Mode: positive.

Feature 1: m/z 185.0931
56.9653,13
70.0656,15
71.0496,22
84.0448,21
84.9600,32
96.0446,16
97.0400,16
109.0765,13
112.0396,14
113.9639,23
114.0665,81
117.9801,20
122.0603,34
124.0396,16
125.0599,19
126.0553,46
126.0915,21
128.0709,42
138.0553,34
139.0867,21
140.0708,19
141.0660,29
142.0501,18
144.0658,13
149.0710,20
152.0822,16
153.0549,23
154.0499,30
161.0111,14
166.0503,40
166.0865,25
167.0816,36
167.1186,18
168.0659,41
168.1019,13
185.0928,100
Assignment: Precursor loses NH3 to 168.0659, H2O to 167.0816, CH5N to 154.0499, CH2O2 to 139.0867. C8H13N2O3+; most likely C8H12N2O3 as [M+H]+. No structure assigned. Confidence 0.72. It comes off at 21 s.

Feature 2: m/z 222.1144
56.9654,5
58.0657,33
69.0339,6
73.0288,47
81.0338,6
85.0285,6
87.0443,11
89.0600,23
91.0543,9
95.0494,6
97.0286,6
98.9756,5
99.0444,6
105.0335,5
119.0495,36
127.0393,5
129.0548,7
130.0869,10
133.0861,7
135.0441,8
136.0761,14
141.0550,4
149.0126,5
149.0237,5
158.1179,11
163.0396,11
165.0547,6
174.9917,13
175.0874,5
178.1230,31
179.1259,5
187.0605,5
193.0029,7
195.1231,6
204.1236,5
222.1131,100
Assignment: C12H16NO3+; most likely C12H15NO3 as [M+H]+. No structure assigned. Confidence 0.85. It comes off at 22 s.

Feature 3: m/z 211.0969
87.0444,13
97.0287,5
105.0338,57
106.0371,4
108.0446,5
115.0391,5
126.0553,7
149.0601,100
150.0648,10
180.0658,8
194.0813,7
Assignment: [M+H]+ of C11H14O4; a weak lead is 2-(2-Hydroxyethoxy)ethyl benzoate, O=C(OCCOCCO)c1ccccc1 or something close to it. Likely class: Benzene and substituted derivatives. Confidence 0.52. It comes off at 21 s.
Possible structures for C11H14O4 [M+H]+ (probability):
2-(2-Hydroxyethoxy)ethyl benzoate, O=C(OCCOCCO)c1ccccc1 (42%)
other (58%)

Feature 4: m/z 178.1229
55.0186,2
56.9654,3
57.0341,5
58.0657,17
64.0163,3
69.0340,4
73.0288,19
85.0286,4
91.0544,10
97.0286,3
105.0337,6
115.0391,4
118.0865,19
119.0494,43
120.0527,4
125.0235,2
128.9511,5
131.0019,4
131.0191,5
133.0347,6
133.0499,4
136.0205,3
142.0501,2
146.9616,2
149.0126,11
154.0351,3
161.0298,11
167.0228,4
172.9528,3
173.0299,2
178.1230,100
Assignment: Precursor loses C3H9N to 119.0494. Tentatively trimethyl(phenacyl)azanium, C[N+](C)(C)CC(=O)c1ccccc1 (C11H16NO, [M]+). Confidence 0.69. It comes off at 15 s.
Possible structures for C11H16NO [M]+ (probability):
trimethyl(phenacyl)azanium, C[N+](C)(C)CC(=O)c1ccccc1 (69%)
other (31%)

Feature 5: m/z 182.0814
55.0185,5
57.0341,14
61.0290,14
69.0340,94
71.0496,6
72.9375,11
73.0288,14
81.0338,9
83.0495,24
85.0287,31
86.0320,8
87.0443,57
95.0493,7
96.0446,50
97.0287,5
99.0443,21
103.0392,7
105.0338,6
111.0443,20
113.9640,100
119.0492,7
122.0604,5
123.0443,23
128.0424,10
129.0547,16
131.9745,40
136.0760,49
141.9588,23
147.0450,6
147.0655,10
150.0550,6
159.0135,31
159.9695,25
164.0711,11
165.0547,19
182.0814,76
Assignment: Precursor loses NH3 to 165.0547, H2O to 164.0711, CH2O2 to 136.0760. C9H12NO3+; most likely C9H11NO3 as [M+H]+. No structure assigned. Confidence 0.91. It comes off at 19 s.

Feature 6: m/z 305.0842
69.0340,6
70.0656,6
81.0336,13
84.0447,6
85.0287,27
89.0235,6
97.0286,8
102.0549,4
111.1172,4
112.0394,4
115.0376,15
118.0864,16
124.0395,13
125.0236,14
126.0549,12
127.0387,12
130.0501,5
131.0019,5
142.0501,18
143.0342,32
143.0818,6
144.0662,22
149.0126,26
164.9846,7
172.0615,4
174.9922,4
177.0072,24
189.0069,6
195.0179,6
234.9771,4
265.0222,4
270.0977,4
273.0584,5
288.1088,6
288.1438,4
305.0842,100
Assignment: Precursor loses CH4O to 273.0584. Low-mass fragments fit 142.0501 C6H8NO3+, 118.0864 C5H12NO2+, 89.0235 C3H5O3+, 85.0287 C4H5O2+, 70.0656 C4H8N+. No formula scored well. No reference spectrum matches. It comes off at 21 s.

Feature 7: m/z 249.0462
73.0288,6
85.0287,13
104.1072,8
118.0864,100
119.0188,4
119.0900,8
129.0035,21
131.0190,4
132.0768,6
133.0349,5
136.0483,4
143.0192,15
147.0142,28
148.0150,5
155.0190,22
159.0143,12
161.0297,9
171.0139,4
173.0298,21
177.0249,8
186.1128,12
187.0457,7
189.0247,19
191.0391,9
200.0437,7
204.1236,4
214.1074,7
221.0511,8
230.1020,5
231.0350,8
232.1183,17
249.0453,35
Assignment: Precursor loses C2H4O2 to 189.0247. No formula scored well. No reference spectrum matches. It comes off at 18 s.

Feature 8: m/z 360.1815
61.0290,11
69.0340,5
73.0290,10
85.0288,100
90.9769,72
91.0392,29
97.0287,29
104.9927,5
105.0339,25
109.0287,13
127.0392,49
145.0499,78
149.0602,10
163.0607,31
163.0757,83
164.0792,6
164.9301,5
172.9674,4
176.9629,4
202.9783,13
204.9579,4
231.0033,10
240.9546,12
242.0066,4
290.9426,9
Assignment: [M+NH4]+ of C20H22O5; a weak lead is Di(propylene glycol) dibenzoate, CC(COCC(C)OC(=O)c1ccccc1)OC(=O)c1ccccc1 or something close to it. Likely class: Benzene and substituted derivatives. A better scan would help confirm this. Confidence 0.61. It comes off at 15 s.
Possible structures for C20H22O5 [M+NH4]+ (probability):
Di(propylene glycol) dibenzoate, CC(COCC(C)OC(=O)c1ccccc1)OC(=O)c1ccccc1 (29%)
2-(2-benzoyloxypropoxy)propyl benzoate, CC(COC(=O)c1ccccc1)OCC(C)OC(=O)c1ccccc1 (15%)
2-(1-benzoyloxypropan-2-yloxy)propyl benzoate, CC(COC(=O)c1ccccc1)OC(C)COC(=O)c1ccccc1 (8%)
3-(3-benzoyloxypropoxy)propyl benzoate, O=C(OCCCOCCCOC(=O)c1ccccc1)c1ccccc1 (4%)
other (44%)

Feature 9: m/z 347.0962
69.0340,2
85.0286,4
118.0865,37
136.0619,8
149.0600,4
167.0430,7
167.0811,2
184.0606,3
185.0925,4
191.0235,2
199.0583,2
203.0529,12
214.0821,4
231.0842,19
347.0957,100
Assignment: Best ion formula, uncertain: C12H20NaO10+. A better scan would help confirm this. It comes off at 21 s.

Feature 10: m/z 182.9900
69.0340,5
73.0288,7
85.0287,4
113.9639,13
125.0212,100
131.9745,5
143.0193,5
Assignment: Likely inorganic or metal-containing ion. A better scan would help confirm this. Confidence 0.78. It comes off at 15 s.

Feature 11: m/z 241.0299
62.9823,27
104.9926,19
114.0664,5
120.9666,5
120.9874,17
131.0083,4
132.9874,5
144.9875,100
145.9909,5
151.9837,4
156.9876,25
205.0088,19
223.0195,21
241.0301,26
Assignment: Precursor loses H2O to 223.0195, 2 H2O to 205.0088. Best ion formula, uncertain: C17H5O2+. May be an in-source fragment. Much of the strong signal is not assigned to this ion. It comes off at 17 s.

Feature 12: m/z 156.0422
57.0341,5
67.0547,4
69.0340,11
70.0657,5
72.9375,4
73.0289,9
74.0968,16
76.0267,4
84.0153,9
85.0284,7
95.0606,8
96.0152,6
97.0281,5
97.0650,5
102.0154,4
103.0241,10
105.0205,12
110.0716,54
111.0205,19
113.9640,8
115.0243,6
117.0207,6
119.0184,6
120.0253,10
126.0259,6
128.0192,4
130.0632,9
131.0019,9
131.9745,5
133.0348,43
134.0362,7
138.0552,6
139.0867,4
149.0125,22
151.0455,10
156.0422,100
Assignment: Precursor loses CH3NO to 111.0205. Best ion formula, uncertain: C3H11NO4P+. The call may need more than this one scan. Much of the strong signal is not assigned to this ion. It comes off at 15 s.

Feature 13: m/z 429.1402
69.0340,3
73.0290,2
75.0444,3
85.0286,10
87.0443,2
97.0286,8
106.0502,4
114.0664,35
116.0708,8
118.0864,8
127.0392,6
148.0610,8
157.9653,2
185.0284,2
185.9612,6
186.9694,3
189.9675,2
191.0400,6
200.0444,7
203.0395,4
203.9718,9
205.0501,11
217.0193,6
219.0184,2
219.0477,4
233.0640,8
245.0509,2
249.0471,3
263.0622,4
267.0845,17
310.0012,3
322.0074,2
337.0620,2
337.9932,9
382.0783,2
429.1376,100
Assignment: Best ion formula, uncertain: C19H25O11+. A better scan would help confirm this. It comes off at 19 s.

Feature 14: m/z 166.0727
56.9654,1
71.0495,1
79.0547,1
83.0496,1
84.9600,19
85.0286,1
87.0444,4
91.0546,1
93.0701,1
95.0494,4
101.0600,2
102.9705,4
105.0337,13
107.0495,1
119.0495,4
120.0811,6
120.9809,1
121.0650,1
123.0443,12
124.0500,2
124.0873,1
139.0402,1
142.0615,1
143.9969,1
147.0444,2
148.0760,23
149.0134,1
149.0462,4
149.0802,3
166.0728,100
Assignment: Precursor loses NH3 to 149.0462. Best ion formula, uncertain: C6H8N5O+. This ion alone may not settle the call. It comes off at 22 s.

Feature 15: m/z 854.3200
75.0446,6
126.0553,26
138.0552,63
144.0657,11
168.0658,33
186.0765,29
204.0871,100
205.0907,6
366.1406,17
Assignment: C32H56NO25+; most likely C32H55NO25 as [M+H]+. No structure assigned. Likely class: Organooxygen compounds. Confidence 0.99. It comes off at 20 s.
Possible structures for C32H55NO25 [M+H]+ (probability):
CC(=O)NC1C(OC2C(O)C(CO)OC(OC3C(CO)OC(O)C(O)C3O)C2O)OC(CO)C(OC2OC(C)C(O)C(O)C2O)C1OC1OC(CO)C(O)C(O)C1O (5%)
Glycan LNFP III, CC(=O)NC1C(OC2C(O)C(CO)OC(OC3C(CO)OC(O)C(O)C3O)C2O)OC(CO)C(OC2OC(CO)C(O)C(O)C2O)C1OC1OC(C)C(O)C(O)C1O (5%)
CC(=O)NC1C(OC2C(CO)OC(OC3C(CO)OC(O)C(O)C3O)C(O)C2O)OC(CO)C(OC2OC(CO)C(O)C(O)C2O)C1OC1OC(C)C(O)C(O)C1O (4%)
Lacto-N-fucopentaose-2, CC(=O)NC1C(OC2C(O)C(CO)OC(OC(C(O)CO)C(O)C(O)C=O)C2O)OC(CO)C(OC2OC(C)C(O)C(O)C2O)C1OC1OC(CO)C(O)C(O)C1O (4%)
other (82%)

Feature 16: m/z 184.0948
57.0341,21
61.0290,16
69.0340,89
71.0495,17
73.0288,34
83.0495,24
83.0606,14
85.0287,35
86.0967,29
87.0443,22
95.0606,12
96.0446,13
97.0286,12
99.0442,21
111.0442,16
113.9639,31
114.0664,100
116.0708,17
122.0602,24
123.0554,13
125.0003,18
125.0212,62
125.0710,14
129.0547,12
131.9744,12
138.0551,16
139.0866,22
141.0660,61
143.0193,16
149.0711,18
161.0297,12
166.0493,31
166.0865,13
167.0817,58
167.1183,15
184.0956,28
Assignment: Precursor loses C3H9N to 125.0212. Composition C7H15NNaO3+; not identified further. A better scan would help confirm this. It comes off at 17 s.

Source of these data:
Species: Homo sapiens
Mass spectrometer: Q Exactive
Study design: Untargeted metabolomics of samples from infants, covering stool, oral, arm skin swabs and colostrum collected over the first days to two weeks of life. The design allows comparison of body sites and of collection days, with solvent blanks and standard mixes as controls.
Extract: ethanol-water (9:1)
Method: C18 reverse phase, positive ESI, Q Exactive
Time: day 4
Material: feces
